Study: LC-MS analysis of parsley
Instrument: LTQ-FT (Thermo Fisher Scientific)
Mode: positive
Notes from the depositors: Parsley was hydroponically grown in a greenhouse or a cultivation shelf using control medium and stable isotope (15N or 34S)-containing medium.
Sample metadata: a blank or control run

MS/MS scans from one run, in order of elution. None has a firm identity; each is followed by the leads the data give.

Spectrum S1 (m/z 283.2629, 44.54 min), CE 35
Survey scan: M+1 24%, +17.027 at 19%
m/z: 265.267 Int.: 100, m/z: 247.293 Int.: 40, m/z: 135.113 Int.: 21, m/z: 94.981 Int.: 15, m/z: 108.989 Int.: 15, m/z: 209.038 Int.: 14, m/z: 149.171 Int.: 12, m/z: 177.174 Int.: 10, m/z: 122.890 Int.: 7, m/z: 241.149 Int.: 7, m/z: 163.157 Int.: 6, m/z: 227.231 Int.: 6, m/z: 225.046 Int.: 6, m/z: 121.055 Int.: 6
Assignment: Tentative composition C18H35O2+. Much of the strong signal is not assigned to this ion.

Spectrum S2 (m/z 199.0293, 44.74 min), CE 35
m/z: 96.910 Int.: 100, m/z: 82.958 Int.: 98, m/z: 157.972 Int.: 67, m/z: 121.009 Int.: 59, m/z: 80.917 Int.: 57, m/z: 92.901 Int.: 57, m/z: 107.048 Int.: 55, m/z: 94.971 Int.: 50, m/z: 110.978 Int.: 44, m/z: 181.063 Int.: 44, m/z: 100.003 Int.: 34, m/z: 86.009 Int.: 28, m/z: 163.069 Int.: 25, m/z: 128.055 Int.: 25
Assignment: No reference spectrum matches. No confident formula.

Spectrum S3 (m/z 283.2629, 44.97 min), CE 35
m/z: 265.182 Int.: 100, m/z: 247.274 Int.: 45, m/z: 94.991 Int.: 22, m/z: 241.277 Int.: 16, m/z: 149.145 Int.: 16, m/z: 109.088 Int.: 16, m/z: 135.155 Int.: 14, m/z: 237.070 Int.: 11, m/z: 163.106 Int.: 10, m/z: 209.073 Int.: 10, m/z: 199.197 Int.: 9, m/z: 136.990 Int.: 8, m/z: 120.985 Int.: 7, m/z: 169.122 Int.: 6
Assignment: Tentative composition C18H35O2+. Much of the strong signal is not assigned to this ion.

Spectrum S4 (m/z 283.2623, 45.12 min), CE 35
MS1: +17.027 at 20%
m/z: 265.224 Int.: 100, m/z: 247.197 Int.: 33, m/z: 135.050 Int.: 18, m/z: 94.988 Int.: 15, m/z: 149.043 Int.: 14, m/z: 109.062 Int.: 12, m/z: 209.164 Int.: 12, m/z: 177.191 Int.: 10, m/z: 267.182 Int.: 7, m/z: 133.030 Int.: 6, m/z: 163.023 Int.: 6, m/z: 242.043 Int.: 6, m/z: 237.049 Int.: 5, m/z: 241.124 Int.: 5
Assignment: Tentative composition C18H35O2+. A better scan would help confirm this. Much of the strong signal is not assigned to this ion.

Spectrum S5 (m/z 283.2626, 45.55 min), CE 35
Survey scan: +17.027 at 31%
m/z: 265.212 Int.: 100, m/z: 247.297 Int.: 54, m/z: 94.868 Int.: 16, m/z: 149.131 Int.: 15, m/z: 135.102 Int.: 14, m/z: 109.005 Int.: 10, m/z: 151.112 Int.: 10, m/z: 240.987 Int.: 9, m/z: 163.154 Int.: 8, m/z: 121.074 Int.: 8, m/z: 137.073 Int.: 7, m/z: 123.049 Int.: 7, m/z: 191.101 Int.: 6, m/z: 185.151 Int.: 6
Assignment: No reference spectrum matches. No confident formula.

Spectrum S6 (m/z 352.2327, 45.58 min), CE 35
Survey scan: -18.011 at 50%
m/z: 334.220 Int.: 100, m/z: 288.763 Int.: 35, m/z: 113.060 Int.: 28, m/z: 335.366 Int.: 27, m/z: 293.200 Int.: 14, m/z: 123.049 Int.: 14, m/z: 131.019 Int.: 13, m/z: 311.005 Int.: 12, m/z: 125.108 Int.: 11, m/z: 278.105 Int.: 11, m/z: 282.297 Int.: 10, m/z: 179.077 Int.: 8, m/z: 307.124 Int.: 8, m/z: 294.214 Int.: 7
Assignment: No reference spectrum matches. No confident formula.

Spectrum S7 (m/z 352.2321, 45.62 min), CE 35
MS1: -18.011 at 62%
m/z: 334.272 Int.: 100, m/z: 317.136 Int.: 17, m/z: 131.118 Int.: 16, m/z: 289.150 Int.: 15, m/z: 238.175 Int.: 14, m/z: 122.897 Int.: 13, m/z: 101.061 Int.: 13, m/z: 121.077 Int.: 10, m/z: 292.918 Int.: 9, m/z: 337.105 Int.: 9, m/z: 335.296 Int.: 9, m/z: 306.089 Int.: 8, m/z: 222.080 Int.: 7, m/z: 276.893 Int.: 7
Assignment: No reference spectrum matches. No confident formula.

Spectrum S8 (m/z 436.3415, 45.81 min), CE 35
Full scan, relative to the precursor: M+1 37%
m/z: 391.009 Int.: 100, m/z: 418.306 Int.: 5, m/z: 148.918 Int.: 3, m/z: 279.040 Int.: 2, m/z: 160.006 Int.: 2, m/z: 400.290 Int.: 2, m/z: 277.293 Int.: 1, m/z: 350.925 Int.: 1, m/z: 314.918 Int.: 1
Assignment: Tentative composition C26H46NO4+. Much of the strong signal is not assigned to this ion.

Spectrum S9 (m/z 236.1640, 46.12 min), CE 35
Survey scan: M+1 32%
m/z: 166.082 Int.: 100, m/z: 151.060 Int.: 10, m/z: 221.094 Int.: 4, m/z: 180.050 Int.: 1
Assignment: Tentative composition C14H22NO2+. Much of the strong signal is not assigned to this ion.

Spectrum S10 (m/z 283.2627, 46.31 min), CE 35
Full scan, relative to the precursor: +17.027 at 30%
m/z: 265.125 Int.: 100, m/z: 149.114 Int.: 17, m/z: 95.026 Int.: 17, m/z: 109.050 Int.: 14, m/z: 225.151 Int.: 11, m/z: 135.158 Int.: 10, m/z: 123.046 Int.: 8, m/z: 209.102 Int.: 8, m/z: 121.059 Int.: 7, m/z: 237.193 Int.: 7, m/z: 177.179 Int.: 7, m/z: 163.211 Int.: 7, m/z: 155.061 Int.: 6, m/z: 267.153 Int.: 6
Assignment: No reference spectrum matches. No confident formula.

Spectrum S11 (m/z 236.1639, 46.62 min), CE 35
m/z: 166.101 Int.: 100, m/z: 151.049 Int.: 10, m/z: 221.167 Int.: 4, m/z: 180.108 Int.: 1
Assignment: Tentative composition C14H22NO2+. A better scan would help confirm this. Much of the strong signal is not assigned to this ion.

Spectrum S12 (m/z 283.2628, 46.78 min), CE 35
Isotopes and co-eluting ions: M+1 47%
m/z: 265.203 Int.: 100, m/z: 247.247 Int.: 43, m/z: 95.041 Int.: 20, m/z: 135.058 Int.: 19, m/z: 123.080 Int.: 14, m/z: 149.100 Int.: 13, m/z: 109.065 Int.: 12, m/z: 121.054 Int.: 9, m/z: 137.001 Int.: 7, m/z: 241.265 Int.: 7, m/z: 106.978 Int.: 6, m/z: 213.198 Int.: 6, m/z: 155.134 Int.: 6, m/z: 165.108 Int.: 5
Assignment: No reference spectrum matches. No confident formula.

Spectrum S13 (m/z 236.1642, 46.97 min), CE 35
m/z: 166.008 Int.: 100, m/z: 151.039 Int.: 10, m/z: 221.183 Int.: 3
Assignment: Tentative composition C14H22NO2+. A better scan would help confirm this. Much of the strong signal is not assigned to this ion.

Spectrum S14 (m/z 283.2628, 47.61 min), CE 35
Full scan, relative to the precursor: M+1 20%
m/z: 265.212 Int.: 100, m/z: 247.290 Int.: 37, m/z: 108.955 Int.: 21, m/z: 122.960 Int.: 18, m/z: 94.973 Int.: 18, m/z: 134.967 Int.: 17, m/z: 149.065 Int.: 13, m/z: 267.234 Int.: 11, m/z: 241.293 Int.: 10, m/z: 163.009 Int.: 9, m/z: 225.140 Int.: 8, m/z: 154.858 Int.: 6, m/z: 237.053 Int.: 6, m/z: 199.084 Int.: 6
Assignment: Tentative composition C18H35O2+. Much of the strong signal is not assigned to this ion.

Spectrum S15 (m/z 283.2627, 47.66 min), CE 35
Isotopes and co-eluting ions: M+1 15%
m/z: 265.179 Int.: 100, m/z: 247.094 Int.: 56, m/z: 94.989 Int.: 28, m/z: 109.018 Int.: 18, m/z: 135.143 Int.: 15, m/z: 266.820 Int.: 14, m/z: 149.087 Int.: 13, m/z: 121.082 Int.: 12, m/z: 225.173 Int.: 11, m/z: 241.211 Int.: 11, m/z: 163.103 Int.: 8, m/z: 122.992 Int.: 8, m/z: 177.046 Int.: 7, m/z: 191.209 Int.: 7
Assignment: Tentative composition C18H35O2+. A better scan would help confirm this. Much of the strong signal is not assigned to this ion.

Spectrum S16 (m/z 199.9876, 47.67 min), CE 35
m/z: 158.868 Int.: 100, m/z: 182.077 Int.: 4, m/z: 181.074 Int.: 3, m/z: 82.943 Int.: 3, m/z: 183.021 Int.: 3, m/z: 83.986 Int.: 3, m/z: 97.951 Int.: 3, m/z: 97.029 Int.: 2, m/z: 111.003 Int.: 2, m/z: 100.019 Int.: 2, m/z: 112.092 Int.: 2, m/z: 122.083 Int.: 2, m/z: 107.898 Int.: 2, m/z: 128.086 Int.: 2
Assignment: Likely inorganic or metal-containing ion. A better scan would help confirm this. Estimated probability 0.78.

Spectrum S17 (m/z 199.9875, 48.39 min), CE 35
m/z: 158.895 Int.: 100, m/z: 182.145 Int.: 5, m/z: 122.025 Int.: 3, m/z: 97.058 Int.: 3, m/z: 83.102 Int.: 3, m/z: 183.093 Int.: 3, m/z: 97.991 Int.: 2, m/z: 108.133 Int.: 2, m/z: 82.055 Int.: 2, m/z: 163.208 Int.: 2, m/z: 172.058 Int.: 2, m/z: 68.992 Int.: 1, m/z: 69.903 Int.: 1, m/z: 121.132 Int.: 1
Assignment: Likely inorganic or metal-containing ion. A better scan would help confirm this. Estimated probability 0.78.

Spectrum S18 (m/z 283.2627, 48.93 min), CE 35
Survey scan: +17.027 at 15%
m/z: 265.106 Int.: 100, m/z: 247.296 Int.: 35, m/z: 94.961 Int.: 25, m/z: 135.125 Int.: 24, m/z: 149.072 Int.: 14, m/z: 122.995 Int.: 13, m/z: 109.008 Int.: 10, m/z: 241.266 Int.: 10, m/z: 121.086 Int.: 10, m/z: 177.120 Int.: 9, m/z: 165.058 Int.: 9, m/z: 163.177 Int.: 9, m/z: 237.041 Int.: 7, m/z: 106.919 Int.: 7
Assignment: Tentative composition C18H35O2+. Much of the strong signal is not assigned to this ion.

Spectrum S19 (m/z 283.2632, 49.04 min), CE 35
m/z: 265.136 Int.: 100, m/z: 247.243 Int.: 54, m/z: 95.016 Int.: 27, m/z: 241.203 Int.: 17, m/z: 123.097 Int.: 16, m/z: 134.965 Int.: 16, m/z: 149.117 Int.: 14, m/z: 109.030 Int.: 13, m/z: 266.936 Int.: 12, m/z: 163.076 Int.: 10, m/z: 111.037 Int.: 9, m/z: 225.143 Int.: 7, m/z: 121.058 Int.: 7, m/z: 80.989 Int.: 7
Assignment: Tentative composition C18H35O2+. Much of the strong signal is not assigned to this ion.

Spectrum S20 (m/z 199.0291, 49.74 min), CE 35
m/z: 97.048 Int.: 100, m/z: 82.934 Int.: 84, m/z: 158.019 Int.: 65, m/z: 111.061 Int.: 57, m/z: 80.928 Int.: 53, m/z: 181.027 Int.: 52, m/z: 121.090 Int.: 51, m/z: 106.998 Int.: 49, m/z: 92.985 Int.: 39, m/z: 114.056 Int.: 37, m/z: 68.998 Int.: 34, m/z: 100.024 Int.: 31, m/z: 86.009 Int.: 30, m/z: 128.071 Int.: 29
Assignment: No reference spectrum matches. No confident formula.

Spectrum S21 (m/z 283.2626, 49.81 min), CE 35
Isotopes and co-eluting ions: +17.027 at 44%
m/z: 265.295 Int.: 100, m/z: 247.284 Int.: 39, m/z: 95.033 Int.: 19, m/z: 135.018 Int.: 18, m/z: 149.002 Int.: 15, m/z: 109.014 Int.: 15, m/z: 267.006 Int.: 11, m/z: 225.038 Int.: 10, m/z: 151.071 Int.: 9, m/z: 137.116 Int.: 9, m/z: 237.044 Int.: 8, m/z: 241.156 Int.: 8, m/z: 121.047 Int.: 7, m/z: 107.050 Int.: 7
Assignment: Tentative composition C18H35O2+. Much of the strong signal is not assigned to this ion.

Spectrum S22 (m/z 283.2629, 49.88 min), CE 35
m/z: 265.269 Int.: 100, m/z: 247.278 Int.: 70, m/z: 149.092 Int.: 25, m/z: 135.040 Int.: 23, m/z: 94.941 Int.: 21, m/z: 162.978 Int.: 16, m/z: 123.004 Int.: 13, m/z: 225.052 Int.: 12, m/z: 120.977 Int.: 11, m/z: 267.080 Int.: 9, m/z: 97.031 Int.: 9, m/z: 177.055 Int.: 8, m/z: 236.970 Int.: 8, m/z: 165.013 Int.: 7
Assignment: Tentative composition C18H35O2+. Much of the strong signal is not assigned to this ion.

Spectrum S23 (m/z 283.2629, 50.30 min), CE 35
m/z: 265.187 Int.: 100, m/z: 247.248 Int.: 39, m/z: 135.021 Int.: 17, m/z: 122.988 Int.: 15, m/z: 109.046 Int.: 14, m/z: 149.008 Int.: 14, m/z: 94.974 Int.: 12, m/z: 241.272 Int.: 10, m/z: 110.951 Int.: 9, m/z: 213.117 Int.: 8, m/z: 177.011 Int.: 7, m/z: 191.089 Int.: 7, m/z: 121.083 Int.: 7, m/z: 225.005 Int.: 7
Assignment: Tentative composition C18H35O2+. Much of the strong signal is not assigned to this ion.

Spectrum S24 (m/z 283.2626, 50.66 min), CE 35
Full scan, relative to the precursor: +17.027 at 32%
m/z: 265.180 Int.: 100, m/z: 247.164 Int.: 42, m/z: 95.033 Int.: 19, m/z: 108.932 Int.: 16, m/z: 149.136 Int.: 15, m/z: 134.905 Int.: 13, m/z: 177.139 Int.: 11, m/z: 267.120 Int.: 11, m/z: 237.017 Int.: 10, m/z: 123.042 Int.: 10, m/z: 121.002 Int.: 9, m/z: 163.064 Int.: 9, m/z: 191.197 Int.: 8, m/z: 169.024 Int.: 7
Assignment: Tentative composition C18H35O2+. A better scan would help confirm this. Much of the strong signal is not assigned to this ion.

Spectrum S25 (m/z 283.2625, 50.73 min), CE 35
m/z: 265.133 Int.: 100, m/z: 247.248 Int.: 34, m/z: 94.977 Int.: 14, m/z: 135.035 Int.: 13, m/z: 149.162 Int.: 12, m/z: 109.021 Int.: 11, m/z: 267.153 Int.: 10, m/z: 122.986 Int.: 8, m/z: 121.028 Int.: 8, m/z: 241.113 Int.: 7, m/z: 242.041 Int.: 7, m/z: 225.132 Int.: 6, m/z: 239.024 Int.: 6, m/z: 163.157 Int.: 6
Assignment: Tentative composition C18H35O2+. A better scan would help confirm this. Much of the strong signal is not assigned to this ion.

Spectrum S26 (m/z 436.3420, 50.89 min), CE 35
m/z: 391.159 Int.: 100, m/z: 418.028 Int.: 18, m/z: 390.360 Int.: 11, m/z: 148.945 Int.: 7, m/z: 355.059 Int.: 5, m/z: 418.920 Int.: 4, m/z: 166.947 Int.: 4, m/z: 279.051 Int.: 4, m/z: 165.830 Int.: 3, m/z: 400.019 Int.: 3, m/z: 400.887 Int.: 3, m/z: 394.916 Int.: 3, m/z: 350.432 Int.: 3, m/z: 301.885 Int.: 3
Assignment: Tentative composition C26H46NO4+. Much of the strong signal is not assigned to this ion.

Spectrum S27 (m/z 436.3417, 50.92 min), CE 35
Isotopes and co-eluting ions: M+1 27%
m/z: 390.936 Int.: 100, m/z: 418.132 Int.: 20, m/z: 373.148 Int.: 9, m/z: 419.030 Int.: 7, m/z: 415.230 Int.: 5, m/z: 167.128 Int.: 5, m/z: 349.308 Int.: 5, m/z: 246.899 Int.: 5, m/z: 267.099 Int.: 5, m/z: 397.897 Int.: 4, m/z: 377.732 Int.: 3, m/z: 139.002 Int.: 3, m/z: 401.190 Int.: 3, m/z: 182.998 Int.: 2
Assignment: Tentative composition C26H46NO4+. Much of the strong signal is not assigned to this ion.

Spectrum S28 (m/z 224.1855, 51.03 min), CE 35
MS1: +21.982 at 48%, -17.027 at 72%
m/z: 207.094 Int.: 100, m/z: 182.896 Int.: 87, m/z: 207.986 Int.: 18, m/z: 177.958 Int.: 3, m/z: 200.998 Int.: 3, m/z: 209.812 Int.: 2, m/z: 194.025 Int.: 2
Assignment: Tentative composition C10H26NO4+. This ion alone may not settle the call. Much of the strong signal is not assigned to this ion.

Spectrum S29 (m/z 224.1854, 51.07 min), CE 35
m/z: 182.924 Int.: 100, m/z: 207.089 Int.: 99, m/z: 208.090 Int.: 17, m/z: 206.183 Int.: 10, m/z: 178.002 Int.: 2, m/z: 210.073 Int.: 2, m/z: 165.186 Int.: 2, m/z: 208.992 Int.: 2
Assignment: Tentative composition C10H26NO4+. This ion alone may not settle the call. Much of the strong signal is not assigned to this ion. The spectrum may be mixed.
